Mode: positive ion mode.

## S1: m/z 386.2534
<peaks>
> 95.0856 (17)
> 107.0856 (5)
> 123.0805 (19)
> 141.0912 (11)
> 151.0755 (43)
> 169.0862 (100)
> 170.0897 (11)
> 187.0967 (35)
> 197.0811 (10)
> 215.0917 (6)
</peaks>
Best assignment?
C20H36NO6+; most likely C20H32O6 as [M+NH4]+. No structure assigned. Retention time: 297 s.

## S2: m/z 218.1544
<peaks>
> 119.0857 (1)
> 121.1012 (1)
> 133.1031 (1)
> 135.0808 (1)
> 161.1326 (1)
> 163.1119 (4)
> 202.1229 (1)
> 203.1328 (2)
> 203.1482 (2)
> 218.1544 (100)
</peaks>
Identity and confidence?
C14H20NO+; most likely C14H19NO as [M+H]+. No structure assigned. Retention time: 318 s.

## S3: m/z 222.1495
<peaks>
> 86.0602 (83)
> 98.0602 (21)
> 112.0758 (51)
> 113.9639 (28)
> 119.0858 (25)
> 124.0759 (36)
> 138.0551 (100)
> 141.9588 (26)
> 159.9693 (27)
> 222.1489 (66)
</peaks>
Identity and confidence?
Tentative composition C13H20NO2+. Retention time: 224 s.

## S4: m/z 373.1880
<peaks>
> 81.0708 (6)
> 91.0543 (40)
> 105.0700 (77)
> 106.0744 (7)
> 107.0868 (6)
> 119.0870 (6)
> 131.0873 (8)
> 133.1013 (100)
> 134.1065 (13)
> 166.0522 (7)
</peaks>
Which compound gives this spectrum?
By mass alone: 133.1013 C10H13+, 105.0700 C8H9+, 91.0543 C7H7+. Often a marker: 91.0543 (benzyl or tropylium); isomers are possible. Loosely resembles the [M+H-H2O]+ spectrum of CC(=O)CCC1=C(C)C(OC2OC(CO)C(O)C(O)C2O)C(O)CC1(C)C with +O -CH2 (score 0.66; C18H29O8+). Retention time: 253 s.

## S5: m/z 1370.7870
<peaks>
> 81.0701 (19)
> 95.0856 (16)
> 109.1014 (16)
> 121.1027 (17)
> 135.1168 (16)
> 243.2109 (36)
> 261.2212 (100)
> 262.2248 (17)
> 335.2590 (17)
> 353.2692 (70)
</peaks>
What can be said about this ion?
By mass alone: 135.1168 C10H15+, 95.0856 C7H11+, 81.0701 C6H9+. Retention time: 292 s.

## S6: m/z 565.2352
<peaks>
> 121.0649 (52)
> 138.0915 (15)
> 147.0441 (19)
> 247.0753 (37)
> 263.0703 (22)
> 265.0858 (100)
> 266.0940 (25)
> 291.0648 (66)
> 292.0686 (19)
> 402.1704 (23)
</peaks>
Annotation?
[M+H]+ of C34H32N2O6; best candidate, uncertain: O=C(C=Cc1ccc2c(c1)C(C(=O)NCCc1ccc(O)cc1)C(c1ccc(O)cc1)O2)NCCc1ccc(O)cc1. Class: 2-arylbenzofuran flavonoids. Retention time: 238 s.
Possible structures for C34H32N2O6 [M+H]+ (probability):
  O=C(C=Cc1ccc2c(c1)C(C(=O)NCCc1ccc(O)cc1)C(c1ccc(O)cc1)O2)NCCc1ccc(O)cc1: 66%
  something else: 34%

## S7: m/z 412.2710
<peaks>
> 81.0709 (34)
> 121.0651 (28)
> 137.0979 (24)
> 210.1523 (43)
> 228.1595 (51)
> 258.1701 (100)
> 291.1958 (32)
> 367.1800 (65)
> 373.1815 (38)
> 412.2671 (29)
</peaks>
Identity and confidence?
By mass alone: 81.0709 C6H9+. Retention time: 213 s.

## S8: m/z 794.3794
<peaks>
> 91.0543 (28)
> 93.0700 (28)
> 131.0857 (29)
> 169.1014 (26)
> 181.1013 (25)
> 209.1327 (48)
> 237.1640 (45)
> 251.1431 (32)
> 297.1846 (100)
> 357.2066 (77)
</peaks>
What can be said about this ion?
By mass alone: 131.0857 C10H11+, 93.0700 C7H9+, 91.0543 C7H7+. Often a marker: 91.0543 (benzyl or tropylium); isomers are possible. Retention time: 296 s.

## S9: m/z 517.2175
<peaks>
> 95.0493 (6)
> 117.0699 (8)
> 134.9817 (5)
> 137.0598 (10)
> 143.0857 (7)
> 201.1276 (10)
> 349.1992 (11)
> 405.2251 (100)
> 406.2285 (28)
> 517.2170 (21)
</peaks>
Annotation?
By mass alone: 143.0857 C11H11+, 117.0699 C9H9+. Retention time: 245 s.

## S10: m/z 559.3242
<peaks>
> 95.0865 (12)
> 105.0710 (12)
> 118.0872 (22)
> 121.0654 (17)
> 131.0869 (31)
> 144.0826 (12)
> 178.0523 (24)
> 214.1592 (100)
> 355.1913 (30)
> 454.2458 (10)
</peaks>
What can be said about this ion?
By mass alone: 121.0654 C8H9O+, 118.0872 C5H12NO2+, 105.0710 C8H9+. Retention time: 283 s.

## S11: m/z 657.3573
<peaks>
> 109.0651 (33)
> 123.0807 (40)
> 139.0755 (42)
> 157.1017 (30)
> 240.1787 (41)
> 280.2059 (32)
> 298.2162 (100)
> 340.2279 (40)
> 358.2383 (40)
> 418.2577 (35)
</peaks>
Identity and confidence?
By mass alone: 157.1017 C12H13+. Retention time: 296 s.

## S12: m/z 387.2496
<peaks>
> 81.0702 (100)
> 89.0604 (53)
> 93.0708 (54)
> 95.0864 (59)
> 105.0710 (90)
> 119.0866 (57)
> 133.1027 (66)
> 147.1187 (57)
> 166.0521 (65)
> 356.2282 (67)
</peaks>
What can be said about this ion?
Tentative composition C22H36NaO4+. Another ion of the same compound would help confirm this. Retention time: 255 s.

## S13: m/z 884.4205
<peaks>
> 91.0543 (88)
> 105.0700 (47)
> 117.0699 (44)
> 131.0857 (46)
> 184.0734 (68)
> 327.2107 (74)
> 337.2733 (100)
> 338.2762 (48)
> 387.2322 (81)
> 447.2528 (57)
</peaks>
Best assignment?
By mass alone: 131.0857 C10H11+, 105.0700 C8H9+, 91.0543 C7H7+. Often a marker: 91.0543 (benzyl or tropylium); isomers are possible. Retention time: 316 s.

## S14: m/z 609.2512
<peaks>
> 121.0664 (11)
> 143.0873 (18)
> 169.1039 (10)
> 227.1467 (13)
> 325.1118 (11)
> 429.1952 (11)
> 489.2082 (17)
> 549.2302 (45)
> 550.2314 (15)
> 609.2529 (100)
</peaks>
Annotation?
Mass differences fit C2H4O2 to 549.2302. Retention time: 260 s.

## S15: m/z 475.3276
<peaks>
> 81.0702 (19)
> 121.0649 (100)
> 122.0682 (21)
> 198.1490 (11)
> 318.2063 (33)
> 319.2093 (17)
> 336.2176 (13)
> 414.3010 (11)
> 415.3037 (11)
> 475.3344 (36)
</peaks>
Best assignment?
Tentative composition C26H43N4O4+. Retention time: 269 s.

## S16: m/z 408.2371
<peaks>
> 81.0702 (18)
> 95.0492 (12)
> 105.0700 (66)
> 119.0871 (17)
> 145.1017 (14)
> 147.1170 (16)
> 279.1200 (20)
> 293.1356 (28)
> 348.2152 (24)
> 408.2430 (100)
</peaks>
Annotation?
Mass differences fit C2H4O2 to 348.2152. By mass alone: 147.1170 C11H15+, 105.0700 C8H9+, 81.0702 C6H9+. Retention time: 297 s.

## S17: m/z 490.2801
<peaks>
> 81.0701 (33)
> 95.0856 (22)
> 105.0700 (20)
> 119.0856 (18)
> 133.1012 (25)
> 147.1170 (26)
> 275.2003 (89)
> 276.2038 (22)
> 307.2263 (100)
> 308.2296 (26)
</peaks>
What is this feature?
Tentative composition C27H40NO7+. Retention time: 313 s.

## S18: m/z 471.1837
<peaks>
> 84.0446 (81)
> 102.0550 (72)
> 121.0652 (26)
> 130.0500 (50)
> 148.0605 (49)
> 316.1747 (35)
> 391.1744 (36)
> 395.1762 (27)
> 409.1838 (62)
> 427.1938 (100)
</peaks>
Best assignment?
Mass differences fit CO2 to 427.1938. By mass alone: 130.0500 C5H8NO3+, 102.0550 C4H8NO2+, 84.0446 C4H6NO+. Often a marker: 84.0446 (glutamate or glutamine fragment); isomers are possible. Retention time: 217 s.

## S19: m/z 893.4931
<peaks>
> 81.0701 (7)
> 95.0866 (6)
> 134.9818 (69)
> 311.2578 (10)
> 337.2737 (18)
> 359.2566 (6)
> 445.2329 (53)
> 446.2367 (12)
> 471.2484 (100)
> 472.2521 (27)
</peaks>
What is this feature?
By mass alone: 95.0866 C7H11+, 81.0701 C6H9+. Retention time: 321 s.

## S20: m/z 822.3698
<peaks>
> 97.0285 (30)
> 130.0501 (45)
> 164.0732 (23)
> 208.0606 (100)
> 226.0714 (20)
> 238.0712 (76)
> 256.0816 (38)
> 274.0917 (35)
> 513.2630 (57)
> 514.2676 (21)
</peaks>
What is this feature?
By mass alone: 130.0501 C5H8NO3+. Retention time: 236 s.

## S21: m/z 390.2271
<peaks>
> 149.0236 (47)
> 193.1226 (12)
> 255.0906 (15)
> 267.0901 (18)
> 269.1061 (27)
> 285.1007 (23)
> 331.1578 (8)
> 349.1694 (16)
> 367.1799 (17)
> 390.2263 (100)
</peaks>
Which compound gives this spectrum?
Tentative composition C20H33NNaO5+. Another ion of the same compound would help confirm this. Retention time: 283 s.

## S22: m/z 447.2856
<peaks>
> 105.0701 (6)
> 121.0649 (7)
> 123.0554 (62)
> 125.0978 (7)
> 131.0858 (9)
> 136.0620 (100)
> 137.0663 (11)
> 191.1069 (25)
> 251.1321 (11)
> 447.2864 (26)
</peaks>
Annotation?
By mass alone: 131.0858 C10H11+, 105.0701 C8H9+. Retention time: 217 s.

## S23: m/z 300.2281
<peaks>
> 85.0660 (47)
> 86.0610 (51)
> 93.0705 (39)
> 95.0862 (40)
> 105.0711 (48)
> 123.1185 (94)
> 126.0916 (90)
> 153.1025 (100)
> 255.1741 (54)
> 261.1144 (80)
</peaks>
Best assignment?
By mass alone: 95.0862 C7H11+, 93.0705 C7H9+, 86.0610 C4H8NO+. Retention time: 218 s.

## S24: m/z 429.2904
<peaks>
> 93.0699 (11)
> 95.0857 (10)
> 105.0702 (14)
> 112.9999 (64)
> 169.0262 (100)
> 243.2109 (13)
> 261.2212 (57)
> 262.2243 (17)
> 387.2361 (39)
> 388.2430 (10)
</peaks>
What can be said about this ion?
By mass alone: 105.0702 C8H9+, 95.0857 C7H11+, 93.0699 C7H9+. Retention time: 269 s.

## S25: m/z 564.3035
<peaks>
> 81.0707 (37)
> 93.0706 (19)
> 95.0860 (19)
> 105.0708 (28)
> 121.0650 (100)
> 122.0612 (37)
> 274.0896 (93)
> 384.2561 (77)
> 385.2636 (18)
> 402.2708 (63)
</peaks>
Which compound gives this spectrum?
Tentative composition C26H46NO12+. Retention time: 275 s.

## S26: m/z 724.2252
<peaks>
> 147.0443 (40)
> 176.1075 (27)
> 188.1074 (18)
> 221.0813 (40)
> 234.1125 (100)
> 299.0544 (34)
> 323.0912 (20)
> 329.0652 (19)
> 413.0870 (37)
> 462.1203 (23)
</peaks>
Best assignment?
Tentative formulas, best first: C36H38NO15+ (score 0.28, explains 92%). Retention time: 226 s.

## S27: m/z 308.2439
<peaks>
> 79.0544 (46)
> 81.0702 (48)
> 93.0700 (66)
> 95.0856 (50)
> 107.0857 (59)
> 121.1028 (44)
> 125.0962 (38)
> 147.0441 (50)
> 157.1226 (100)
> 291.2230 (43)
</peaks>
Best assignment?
By mass alone: 107.0857 C8H11+, 95.0856 C7H11+, 93.0700 C7H9+. Tentative formulas, best first: C15H34NO5+ (score 0.16, explains 73%). Retention time: 221 s.

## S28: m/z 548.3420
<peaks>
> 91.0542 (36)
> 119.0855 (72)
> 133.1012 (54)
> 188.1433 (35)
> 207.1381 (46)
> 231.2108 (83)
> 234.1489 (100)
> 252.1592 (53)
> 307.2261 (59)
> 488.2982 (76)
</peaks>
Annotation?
Tentative composition C27H50NO10+. This scan alone may not settle the call. Retention time: 328 s.

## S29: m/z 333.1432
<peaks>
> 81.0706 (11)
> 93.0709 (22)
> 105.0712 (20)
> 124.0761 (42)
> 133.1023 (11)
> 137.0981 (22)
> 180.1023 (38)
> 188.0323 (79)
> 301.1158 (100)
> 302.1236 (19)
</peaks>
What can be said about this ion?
Mass differences fit CH4O to 301.1158. By mass alone: 133.1023 C10H13+, 124.0761 C7H10NO+, 93.0709 C7H9+. Retention time: 238 s.

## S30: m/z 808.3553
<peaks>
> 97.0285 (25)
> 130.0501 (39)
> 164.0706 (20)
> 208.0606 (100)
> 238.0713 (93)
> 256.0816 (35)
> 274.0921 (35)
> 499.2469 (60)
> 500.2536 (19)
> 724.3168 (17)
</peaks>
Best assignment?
By mass alone: 130.0501 C5H8NO3+. Retention time: 213 s.

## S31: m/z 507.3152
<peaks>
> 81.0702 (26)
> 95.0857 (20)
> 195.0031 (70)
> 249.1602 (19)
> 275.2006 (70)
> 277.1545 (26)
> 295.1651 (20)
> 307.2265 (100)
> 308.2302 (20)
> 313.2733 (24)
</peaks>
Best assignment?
By mass alone: 95.0857 C7H11+, 81.0702 C6H9+. Retention time: 314 s.

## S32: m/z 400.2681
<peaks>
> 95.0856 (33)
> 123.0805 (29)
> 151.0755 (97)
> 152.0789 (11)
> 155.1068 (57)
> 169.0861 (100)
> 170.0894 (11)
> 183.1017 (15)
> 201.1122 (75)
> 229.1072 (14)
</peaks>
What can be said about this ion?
By mass alone: 95.0856 C7H11+. Tentative formulas, best first: C21H38NO6+ (score 0.26, explains 86%). Retention time: 319 s.

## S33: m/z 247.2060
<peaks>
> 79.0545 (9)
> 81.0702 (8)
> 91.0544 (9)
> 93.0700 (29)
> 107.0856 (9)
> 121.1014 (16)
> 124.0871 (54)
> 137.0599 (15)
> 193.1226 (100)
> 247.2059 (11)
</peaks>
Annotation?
The ion is C17H27O+. Some main peaks are unassigned, so the spectrum may be mixed. Retention time: 311 s.

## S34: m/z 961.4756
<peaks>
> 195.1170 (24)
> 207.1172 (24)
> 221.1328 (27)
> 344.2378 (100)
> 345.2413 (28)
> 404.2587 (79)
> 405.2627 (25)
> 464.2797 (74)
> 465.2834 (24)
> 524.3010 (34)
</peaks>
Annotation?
Not annotated. Retention time: 308 s.

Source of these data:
Organism or sample type: Zea mays
Instrument: Q-Exactive
Preparation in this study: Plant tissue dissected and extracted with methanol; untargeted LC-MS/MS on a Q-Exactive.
Material: corn plant tissue
Extract: methanol
Treatment: untreated control
Data set: Corn-Bacillus Interaction V
Accession: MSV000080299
